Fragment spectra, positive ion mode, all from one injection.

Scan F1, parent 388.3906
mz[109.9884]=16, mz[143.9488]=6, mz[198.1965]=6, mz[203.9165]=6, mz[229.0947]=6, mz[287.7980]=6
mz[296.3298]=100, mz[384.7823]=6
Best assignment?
Tentatively N-Benzyldimethylstearyl ammonium, CCCCCCCCCCCCCCCCCC[N+](C)(C)Cc1ccccc1 or a related isomer (C27H50N, [M]+). Class: Benzene and substituted derivatives. Estimated probability 0.66. Eluted at 4.7 min.
Assigned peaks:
- 296.3298: C20H42N+ (C7H8 lost)
Candidates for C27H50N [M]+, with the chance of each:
- N-Benzyldimethylstearyl ammonium, CCCCCCCCCCCCCCCCCC[N+](C)(C)Cc1ccccc1 (0.66)
- none of these (0.34)

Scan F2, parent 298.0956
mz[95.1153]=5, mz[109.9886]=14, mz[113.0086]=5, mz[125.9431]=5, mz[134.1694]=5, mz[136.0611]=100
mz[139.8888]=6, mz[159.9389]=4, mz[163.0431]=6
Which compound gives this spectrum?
Tentatively 5'-methylthioadenosine, CSCC1OC(n2cnc3c(N)ncnc32)C(O)C1O or a related isomer (C11H15N5O3S, [M+H]+). Estimated probability 0.69. Eluted at 4.9 min.
Assigned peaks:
- 136.0611: C5H6N5+
Candidates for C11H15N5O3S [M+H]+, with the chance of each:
- 5'-methylthioadenosine, CSCC1OC(n2cnc3c(N)ncnc32)C(O)C1O (0.35)
- none of these (0.65)

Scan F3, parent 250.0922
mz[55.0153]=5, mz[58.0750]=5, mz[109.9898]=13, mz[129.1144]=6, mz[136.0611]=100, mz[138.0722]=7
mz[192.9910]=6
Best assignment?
Ion formula probably C10H12N5O3+. Estimated probability 0.68. Eluted at 5.7 min.
Assigned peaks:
- 136.0611: C5H6N5+
Candidates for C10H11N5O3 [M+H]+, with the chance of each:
- Nc1ncnc2c1ncn2C1OC(CO)C2OC21 (0.20)
- 2-(6-aminopurin-9-yl)-5-methylideneoxolane-3,4-diol, C=C1OC(n2cnc3c(N)ncnc32)C(O)C1O (0.04)
- none of these (0.76)

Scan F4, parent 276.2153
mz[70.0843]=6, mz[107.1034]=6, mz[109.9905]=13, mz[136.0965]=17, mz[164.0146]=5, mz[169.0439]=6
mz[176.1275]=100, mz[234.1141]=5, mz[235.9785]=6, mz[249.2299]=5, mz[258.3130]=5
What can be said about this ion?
Candidate ion formulas, none certain: C14H30NO4+ 0.22. Low-mass fragments fit 136.0965 C5H14NO3+. Eluted at 6.5 min.

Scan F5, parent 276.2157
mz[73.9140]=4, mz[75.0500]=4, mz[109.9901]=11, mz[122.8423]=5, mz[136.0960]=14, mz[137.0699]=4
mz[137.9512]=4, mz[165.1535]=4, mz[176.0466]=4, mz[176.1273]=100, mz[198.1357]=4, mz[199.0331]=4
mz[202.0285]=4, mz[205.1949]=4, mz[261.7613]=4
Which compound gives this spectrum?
Candidate ion formulas, none certain: C14H30NO4+ 0.15. Low-mass fragments fit 136.0960 C5H14NO3+. Eluted at 7.2 min.

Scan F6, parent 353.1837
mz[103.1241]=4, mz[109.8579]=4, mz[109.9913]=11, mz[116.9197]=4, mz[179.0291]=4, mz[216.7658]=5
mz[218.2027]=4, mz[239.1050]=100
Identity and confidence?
Ion formula probably C21H25N2O3+. Estimated probability 0.71. Eluted at 8.1 min.
Assigned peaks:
- 239.1050: C16H15O2+

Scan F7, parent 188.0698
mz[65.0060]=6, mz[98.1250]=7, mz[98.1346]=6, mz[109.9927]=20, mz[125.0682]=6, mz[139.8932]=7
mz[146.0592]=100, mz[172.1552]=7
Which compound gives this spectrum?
Ion formula probably C11H10NO2+. Estimated probability 0.74. Eluted at 9.0 min.
Assigned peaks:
- 146.0592: C9H8NO+ (C2H2O lost)

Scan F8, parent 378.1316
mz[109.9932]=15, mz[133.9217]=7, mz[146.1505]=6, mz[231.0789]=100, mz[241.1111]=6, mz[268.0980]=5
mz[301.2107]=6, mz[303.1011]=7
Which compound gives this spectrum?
Candidate ion formulas, none certain: C14H24N3O7S+ 0.09. Eluted at 9.3 min.

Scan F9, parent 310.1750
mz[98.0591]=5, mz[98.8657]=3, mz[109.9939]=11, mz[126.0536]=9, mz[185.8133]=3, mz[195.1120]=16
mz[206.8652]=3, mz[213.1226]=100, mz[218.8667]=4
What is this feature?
Tentatively Pro-Pro-Pro, O=C(O)C1CCCN1C(=O)C1CCCN1C(=O)C1CCCN1 or a related isomer (C15H23N3O4, [M+H]+). Estimated probability 0.62. Eluted at 9.9 min.
Assigned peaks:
- 213.1226: C10H17N2O3+ (C5H7NO lost)
- 195.1120: C10H15N2O2+
- 126.0536: C6H8NO2+
- 98.0591: C5H8NO+
Candidates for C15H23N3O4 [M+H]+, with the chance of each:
- Pro-Pro-Pro, O=C(O)C1CCCN1C(=O)C1CCCN1C(=O)C1CCCN1 (0.62)
- none of these (0.38)

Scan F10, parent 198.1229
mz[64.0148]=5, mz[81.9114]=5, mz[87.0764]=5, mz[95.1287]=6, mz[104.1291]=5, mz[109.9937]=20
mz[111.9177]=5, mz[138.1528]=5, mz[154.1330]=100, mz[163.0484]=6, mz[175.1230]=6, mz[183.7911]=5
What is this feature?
Likely formula C9H15N3O2 ([M+H]+, ion C9H16N3O2+). Estimated probability 0.70. Eluted at 10.0 min.
Assigned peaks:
- 154.1330: C8H16N3+ (CO2 lost)

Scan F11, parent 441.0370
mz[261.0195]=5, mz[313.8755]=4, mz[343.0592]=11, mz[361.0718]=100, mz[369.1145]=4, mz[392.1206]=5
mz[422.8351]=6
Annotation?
Losses from the precursor: HPO3 to 361.0718, H3PO4 to 343.0592. Eluted at 10.0 min.

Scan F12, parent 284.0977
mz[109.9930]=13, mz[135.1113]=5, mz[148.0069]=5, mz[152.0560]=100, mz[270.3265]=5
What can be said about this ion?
Likely formula C10H13N5O5 ([M+H]+, ion C10H14N5O5+). Estimated probability 0.78. Eluted at 10.2 min.
Assigned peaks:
- 152.0560: C5H6N5O+
Candidates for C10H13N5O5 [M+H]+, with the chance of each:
- Guanosine, Nc1nc2c(ncn2C2OC(CO)C(O)C2O)c(=O)[nH]1 (0.30)
- Crotonoside, Nc1nc(O)nc2c1ncn2C1OC(CO)C(O)C1O (0.05)
- none of these (0.65)

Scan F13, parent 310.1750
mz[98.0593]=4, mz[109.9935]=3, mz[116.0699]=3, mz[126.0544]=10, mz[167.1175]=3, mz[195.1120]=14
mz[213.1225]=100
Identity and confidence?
Tentatively Pro-Pro-Pro, O=C(O)C1CCCN1C(=O)C1CCCN1C(=O)C1CCCN1 or a related isomer (C15H23N3O4, [M+H]+). Estimated probability 0.62. Eluted at 10.2 min.
Assigned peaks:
- 213.1225: C10H17N2O3+ (C5H7NO lost)
- 195.1120: C10H15N2O2+
- 126.0544: C6H8NO2+
- 98.0593: C5H8NO+
Candidates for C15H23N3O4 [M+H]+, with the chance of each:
- Pro-Pro-Pro, O=C(O)C1CCCN1C(=O)C1CCCN1C(=O)C1CCCN1 (0.62)
- none of these (0.38)

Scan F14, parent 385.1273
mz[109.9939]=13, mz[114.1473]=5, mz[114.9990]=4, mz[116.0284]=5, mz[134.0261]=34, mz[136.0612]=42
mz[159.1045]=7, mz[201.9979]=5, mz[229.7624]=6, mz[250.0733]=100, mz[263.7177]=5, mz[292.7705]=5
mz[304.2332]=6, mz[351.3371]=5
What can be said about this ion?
Likely S-adenosylhomocysteine, Nc1ncnc2c1ncn2C1OC(CSCCC(N)C(=O)O)C(O)C1O (C14H20N6O5S, [M+H]+). Class: 5'-deoxyribonucleosides. Estimated probability 0.75. Eluted at 11.0 min.
Assigned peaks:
- 136.0612: C5H6N5+ protonated adenine
- 134.0261: C4H8NO2S+ (*SCCC(N)C(=O)O)
- 109.9939: C4H2N2S+•
Candidates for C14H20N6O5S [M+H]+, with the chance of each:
- S-adenosylhomocysteine, Nc1ncnc2c1ncn2C1OC(CSCCC(N)C(=O)O)C(O)C1O (0.75)
- none of these (0.25)

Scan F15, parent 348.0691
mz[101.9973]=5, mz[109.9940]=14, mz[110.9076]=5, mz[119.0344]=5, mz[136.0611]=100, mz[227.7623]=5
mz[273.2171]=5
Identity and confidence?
Tentatively adenosine 5'-monophosphate, Nc1ncnc2c1ncn2C1OC(COP(=O)(O)O)C(O)C1O or a related isomer (C10H14N5O7P, [M+H]+). Estimated probability 0.69. Eluted at 11.2 min.
Assigned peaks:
- 136.0611: C5H6N5+
Candidates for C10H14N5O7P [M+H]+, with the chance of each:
- 2'-Adenylic acid, Nc1ncnc2c1ncn2C1OC(CO)C(O)C1OP(=O)(O)O (0.30)
- adenosine 5'-monophosphate, Nc1ncnc2c1ncn2C1OC(COP(=O)(O)O)C(O)C1O (0.06)
- 3'-AMP, Nc1ncnc2c1ncn2C1OC(CO)C(OP(=O)(O)O)C1O (0.05)
- none of these (0.59)

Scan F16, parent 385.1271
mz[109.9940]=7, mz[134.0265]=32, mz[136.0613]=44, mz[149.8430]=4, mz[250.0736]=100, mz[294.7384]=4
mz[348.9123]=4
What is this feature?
Likely S-adenosylhomocysteine, Nc1ncnc2c1ncn2C1OC(CSCCC(N)C(=O)O)C(O)C1O (C14H20N6O5S, [M+H]+). Class: 5'-deoxyribonucleosides. Estimated probability 0.77. Eluted at 11.4 min.
Assigned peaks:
- 136.0613: C5H6N5+ protonated adenine
- 134.0265: C4H8NO2S+ (*SCCC(N)C(=O)O)
Candidates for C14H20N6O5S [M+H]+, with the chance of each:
- S-adenosylhomocysteine, Nc1ncnc2c1ncn2C1OC(CSCCC(N)C(=O)O)C(O)C1O (0.77)
- none of these (0.23)

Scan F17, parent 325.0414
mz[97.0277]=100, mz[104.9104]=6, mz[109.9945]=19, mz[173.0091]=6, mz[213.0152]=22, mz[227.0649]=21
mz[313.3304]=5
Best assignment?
Tentatively Uridine monophosphate, O=c1nc(O)ccn1C1OC(COP(=O)(O)O)C(O)C1O or a related isomer (C9H13N2O9P, [M+H]+). Estimated probability 0.64. Eluted at 12.6 min.
Assigned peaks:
- 227.0649: C9H11N2O5+ (H3PO4 lost)
- 213.0152: C5H10O7P+
- 97.0277: C5H5O2+
Candidates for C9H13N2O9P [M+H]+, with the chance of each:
- Uridine monophosphate, O=c1nc(O)ccn1C1OC(COP(=O)(O)O)C(O)C1O (0.16)
- Uridine 2'-phosphate, O=c1ccn(C2OC(CO)C(O)C2OP(=O)(O)O)c(=O)[nH]1 (0.07)
- O=c1cc[nH]c(=O)n1C1OC(CO)C(O)C1OP(=O)(O)O (0.03)
- none of these (0.74)

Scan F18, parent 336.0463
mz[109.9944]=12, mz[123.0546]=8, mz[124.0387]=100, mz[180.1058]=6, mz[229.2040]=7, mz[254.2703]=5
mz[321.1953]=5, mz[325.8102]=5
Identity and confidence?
Tentatively nicotinate mononucleotide, O=C([O-])c1ccc[n+](C2OC(COP(=O)(O)O)C(O)C2O)c1 (C11H14NO9P, [M+H]+). Estimated probability 0.58. Eluted at 12.8 min.
Assigned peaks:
- 124.0387: C6H6NO2+
Candidates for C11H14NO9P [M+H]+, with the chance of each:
- nicotinate mononucleotide, O=C([O-])c1ccc[n+](C2OC(COP(=O)(O)O)C(O)C2O)c1 (0.58)
- none of these (0.42)

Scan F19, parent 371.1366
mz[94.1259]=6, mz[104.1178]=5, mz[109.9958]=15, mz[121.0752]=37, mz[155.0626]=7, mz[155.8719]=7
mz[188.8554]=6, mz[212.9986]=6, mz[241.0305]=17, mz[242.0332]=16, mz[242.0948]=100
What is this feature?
Losses from the precursor: C5H7NO3 to 242.0948. Low-mass fragments fit 121.0752 C7H9N2+, 104.1178 C4H14N3+. Eluted at 14.4 min.

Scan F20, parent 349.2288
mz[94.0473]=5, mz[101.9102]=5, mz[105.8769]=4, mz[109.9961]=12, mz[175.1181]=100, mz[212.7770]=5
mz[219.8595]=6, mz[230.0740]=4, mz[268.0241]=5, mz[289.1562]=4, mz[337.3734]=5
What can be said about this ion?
Likely formula C6H14N4O2 ([2M+H]+, ion C12H29N8O4+). This ion alone may not settle the call. Estimated probability 0.71. Eluted at 25.1 min.
Assigned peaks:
- 175.1181: C6H15N4O2+

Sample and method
Species: Schizosaccharomyces pombe
Acquired on: LTQ Orbitrap Classic (Thermo Scientific)
Material: cell extract
Project: MetaboLights MTBLS316 - GNPS Specific biomarkers for stochastic division patterns and starvation-induced quiescence under limited glucose levels in fission yeast
Keywords: Schizosaccharomyces pombe
MassIVE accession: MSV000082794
